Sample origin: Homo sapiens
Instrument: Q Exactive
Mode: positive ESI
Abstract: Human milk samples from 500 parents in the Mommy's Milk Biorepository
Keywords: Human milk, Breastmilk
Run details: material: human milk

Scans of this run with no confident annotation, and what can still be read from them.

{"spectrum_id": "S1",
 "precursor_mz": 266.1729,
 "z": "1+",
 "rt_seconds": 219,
 "peaks": {"51.9189": 4, "52.0104": 4, "55.9513": 4, "58.8963": 5, "66.9119": 5, "98.9842": 6, "109.1013": [5, "C8H13+"], "123.1171": [6, "C9H15+"], "137.0598": [25, "C8H9O2+"], "203.1443": 5, "249.1485": 8, "256.0040": 5, "266.1728": [100, "precursor"]}}
Call: Tentative composition C13H25NNaO3+. This ion alone may not settle the call. Estimated probability 0.79.

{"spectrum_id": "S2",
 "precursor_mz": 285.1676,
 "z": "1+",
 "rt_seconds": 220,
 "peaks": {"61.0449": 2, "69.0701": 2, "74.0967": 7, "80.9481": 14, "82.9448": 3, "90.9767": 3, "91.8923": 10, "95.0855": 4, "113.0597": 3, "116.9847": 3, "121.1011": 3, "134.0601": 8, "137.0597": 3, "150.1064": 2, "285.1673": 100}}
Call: By mass alone: 121.1011 C9H13+, 95.0855 C7H11+, 74.0967 C4H12N+, 69.0701 C5H9+. Formula: undetermined. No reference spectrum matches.

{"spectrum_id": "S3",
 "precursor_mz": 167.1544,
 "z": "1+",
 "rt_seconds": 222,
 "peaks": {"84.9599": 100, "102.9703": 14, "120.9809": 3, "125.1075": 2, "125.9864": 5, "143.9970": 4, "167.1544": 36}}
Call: Tentative composition C10H19N2+. This ion alone may not settle the call. Some main peaks are unassigned, so the spectrum may be mixed.

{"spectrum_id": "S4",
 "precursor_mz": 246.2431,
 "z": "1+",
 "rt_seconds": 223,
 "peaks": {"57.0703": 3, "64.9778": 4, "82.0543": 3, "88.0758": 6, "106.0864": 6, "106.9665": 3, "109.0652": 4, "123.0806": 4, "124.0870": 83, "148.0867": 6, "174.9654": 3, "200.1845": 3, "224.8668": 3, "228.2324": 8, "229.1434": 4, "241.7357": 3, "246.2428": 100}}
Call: The ion is C14H32NO2+. A better scan would help confirm this.

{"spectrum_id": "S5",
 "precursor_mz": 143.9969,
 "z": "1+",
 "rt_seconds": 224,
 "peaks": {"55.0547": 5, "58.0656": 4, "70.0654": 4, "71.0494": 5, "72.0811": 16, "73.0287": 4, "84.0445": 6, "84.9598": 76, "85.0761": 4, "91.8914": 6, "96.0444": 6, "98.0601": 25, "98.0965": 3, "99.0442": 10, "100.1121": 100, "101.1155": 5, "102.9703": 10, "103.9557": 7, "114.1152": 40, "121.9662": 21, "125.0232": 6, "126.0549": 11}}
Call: Likely inorganic or metal-containing ion. A better scan would help confirm this. Estimated probability 0.78.

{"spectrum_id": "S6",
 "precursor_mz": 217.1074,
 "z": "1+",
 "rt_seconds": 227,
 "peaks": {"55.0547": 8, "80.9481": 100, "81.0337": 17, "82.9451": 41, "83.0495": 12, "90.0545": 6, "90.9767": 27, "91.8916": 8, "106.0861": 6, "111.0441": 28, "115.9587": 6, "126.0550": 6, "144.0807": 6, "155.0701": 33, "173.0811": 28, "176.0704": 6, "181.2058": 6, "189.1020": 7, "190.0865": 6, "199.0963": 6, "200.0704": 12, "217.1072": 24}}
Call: Tentative composition C10H17O5+. This spectrum alone may not be enough to confirm it. Some main peaks are unassigned, so the spectrum may be mixed.

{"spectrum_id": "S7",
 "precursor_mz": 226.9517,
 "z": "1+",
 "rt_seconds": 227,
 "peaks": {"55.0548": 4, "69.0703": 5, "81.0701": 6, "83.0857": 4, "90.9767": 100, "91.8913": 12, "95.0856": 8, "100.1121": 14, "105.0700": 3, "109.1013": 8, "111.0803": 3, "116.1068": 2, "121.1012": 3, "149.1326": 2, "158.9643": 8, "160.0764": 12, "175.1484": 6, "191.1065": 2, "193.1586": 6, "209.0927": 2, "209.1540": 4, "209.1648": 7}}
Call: Probably not a sample metabolite as such: salt cluster ion, C3H3O6Na4+. Estimated probability 0.97.

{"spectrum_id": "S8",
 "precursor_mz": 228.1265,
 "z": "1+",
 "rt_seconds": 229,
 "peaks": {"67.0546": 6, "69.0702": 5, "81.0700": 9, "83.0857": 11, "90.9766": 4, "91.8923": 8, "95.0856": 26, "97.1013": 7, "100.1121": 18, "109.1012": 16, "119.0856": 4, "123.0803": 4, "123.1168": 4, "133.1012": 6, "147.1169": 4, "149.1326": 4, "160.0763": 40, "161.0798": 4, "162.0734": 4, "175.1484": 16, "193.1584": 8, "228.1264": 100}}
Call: By mass alone: 149.1326 C11H17+, 147.1169 C11H15+, 133.1012 C10H13+, 123.1168 C9H15+, 119.0856 C9H11+, 109.1012 C8H13+, 100.1121 C6H14N+, 97.1013 C7H13+, 95.0856 C7H11+, 83.0857 C6H11+, 81.0700 C6H9+, 69.0702 C5H9+, 67.0546 C5H7+. Formula: undetermined. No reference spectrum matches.
